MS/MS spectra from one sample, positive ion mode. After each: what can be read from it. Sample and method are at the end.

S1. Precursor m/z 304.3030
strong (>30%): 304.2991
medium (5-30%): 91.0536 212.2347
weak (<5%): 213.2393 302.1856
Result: Best ion formula, uncertain: C21H38N+. This scan alone may not settle the call. Retention time: 779 s.

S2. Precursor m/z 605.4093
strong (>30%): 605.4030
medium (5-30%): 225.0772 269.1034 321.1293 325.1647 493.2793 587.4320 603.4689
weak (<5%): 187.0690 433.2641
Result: Best ion formula, uncertain: C33H58NaO8+. This scan alone may not settle the call. Retention time: 717 s.

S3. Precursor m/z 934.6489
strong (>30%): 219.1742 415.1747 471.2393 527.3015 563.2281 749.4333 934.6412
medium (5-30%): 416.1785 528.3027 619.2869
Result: Ion C56H88NO10+, likely [M+NH4]+ of C56H84O10; structure open. Another ion of the same compound would help confirm this. (p = 0.75). Retention time: 714 s.
Peak assignments: m/z 219.1742 C15H23O+; m/z 415.1747 C23H27O7+; m/z 471.2393 C27H35O7+; m/z 527.3015 C31H43O7+; m/z 749.4333 C44H61O10+; m/z 934.6412 C56H88NO10+ (precursor)

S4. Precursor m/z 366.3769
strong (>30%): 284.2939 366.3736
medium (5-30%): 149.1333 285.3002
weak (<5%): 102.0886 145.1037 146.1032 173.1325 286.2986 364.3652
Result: Likely N-cyclohexyloctadecanamide, CCCCCCCCCCCCCCCCCC(=O)NC1CCCCC1 or a close isomer (C24H47NO, [M+H]+). (p = 0.75). Retention time: 726 s.
Peak assignments: m/z 149.1333 C11H17+; m/z 284.2939 C18H38NO+ loss of C6H10; m/z 366.3736 C24H48NO+ (precursor)
Structure candidates for C24H47NO [M+H]+, most likely first: N-cyclohexyloctadecanamide, CCCCCCCCCCCCCCCCCC(=O)NC1CCCCC1: 0.75; other: 0.25

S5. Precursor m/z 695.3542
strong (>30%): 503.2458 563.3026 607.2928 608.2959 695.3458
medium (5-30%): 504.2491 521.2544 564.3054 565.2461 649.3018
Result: Ion C40H47N4O7+, likely [M+H]+ of C40H46N4O7; structure open. (p = 0.76). Retention time: 734 s.
Peak assignments: m/z 563.3026 C35H39N4O3+; m/z 607.2928 C36H39N4O5+ loss of C4H8O2; m/z 649.3018 C38H41N4O6+ loss of C2H6O; m/z 695.3458 C40H47N4O7+ (precursor)
Structure candidates for C40H46N4O7 [M+H]+, most likely first: C=Cc1c(C)c2cc3nc(c4c5[nH]c(cc6nc(cc1[nH]2)C(C)=C6CC)c(C)c5C(=O)OC4(OCC)C(=O)OC)C(CCC(=O)OCCC)C3C (in silico): 0.15; other: 0.85

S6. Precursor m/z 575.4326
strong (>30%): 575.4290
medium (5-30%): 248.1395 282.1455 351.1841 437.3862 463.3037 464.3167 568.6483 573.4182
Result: Best ion formula, uncertain: C33H60NaO6+. This scan alone may not settle the call. Retention time: 807 s.

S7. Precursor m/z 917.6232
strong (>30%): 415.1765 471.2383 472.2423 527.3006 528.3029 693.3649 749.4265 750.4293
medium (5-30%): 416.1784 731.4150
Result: [M+H]+ of C56H84O10; best candidate, uncertain: CC(C)(C)c1cc(CCC(=O)OCC(CO)(COC(=O)CCc2cc(C(C)(C)C)c(O)c(C(C)(C)C)c2)COC(=O)CCc2cc(C(C)(C)C)c(O)c(C(C)(C)C)c2)cc(C(C)(C)C)c1O. (p = 0.57). Retention time: 715 s.
Peak assignments: m/z 415.1765 C23H27O7+; m/z 471.2383 C27H35O7+; m/z 527.3006 C31H43O7+; m/z 693.3649 C40H53O10+; m/z 731.4150 C44H59O9+; m/z 749.4265 C44H61O10+
Structure candidates for C56H84O10 [M+H]+, most likely first: CC(C)(C)c1cc(CCC(=O)OCC(CO)(COC(=O)CCc2cc(C(C)(C)C)c(O)c(C(C)(C)C)c2)COC(=O)CCc2cc(C(C)(C)C)c(O)c(C(C)(C)C)c2)cc(C(C)(C)C)c1O: 0.57; other: 0.43

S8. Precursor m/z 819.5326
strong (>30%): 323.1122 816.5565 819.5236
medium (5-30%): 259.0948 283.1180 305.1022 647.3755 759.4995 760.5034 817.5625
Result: Ion C44H76NaO12+, likely [M+Na]+ of C44H76O12; structure open. (p = 0.75). Retention time: 753 s.
Peak assignments: m/z 647.3755 C34H56NaO10+; m/z 759.4995 C42H72NaO10+ loss of C2H4O2; m/z 819.5236 C44H76NaO12+ (precursor)

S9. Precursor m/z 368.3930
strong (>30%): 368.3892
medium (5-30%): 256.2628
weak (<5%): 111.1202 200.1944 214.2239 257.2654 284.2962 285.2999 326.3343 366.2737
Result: [M+H]+ of C24H49NO; a weak lead is N-octylhexadecanamide, CCCCCCCCCCCCCCCC(=O)NCCCCCCCC or something close to it. This scan alone may not settle the call. (p = 0.53). Retention time: 736 s.
Peak assignments: m/z 256.2628 C16H34NO+; m/z 284.2962 C18H38NO+ loss of C6H12; m/z 368.3892 C24H50NO+ (precursor)
Structure candidates for C24H49NO [M+H]+, most likely first: N-octylhexadecanamide, CCCCCCCCCCCCCCCC(=O)NCCCCCCCC: 0.53; other: 0.47

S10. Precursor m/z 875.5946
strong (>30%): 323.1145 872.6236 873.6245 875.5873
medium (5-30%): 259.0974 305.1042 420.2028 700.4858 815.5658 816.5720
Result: Best ion formula, uncertain: C48H84NaO12+. (p = 0.57). Retention time: 806 s.
Peak assignments: m/z 259.0974 C15H15O4+; m/z 305.1042 C16H17O6+; m/z 323.1145 C16H19O7+; m/z 815.5658 C46H80NaO10+ loss of C2H4O2; m/z 875.5873 C48H84NaO12+ (precursor)

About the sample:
Sample origin: Cyanobacteria
Instrument: maXis
Preparation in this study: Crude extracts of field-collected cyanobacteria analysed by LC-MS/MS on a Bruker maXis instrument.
Run details: material: field-collected marine cyanobacteria crude extract; method: maXis LC-MS/MS
Dataset: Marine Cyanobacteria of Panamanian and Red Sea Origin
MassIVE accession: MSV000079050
